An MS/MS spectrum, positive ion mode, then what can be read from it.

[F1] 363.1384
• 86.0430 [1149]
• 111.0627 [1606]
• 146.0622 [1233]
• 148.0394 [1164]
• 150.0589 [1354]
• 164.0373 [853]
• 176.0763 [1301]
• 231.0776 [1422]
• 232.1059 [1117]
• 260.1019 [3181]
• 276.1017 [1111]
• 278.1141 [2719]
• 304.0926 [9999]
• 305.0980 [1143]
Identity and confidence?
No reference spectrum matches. Formula: undetermined. Retention time: 2.4 min.

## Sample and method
Species: Mus musculus
Instrument: maXis 4G
This injection: treatment: glycocholic acid gavage; material: feces; time: time point 2; extract: methanol-water (7:3)
Dataset: Bile acids gavage experiment
Accession: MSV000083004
